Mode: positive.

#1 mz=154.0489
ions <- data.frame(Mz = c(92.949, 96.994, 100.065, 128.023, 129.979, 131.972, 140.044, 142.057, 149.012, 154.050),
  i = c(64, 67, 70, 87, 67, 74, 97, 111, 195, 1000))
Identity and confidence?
Best ion formula, uncertain: C7H8NO3+. A better scan would help confirm this. RT 0.6 min.

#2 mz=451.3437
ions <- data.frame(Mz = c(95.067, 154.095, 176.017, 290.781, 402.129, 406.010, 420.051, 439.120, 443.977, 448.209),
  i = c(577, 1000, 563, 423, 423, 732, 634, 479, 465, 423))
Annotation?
Best ion formula, uncertain: C27H47O5+. A better scan would help confirm this. RT 4.3 min.

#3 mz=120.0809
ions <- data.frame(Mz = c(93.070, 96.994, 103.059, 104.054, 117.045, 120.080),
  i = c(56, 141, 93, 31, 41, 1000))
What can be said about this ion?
The ion is C8H10N+. A better scan would help confirm this. RT 0.5 min.

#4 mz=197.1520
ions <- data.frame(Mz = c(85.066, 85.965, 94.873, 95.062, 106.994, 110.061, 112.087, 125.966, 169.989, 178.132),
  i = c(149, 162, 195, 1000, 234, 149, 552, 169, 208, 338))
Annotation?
Not annotated. RT 0.7 min.

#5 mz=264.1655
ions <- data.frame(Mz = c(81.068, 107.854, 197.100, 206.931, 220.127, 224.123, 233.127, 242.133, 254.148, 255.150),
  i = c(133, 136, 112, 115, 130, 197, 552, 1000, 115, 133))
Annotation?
Not annotated. RT 4.6 min.

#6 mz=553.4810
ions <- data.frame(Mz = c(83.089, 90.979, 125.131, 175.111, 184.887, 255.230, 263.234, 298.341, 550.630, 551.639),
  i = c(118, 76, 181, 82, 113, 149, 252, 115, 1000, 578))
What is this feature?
Best ion formula, uncertain: C34H65O5+. Much of the strong signal is not assigned to this ion. RT 8.6 min.

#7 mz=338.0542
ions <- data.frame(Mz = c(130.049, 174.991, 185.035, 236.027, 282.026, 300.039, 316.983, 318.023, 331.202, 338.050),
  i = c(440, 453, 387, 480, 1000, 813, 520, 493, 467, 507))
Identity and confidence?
Unassigned. RT 1.6 min.

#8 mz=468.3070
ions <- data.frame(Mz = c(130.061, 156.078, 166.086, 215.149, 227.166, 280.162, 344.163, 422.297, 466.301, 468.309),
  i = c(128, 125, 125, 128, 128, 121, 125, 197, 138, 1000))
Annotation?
Best ion formula, uncertain: C29H42NO4+. A better scan would help confirm this. RT 3.5 min.

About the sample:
Organism or sample type: Homo sapiens
MS platform: impact
Preparation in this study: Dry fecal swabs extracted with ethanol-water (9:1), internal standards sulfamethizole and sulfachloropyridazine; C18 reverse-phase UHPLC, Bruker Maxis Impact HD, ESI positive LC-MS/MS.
Run details: clinical group: healthy; extract: ethanol-water (9:1); time: day 24; material: feces; method: C18 reverse phase, ESI positive, Maxis Impact HD
Data set: Malawi Legume Study
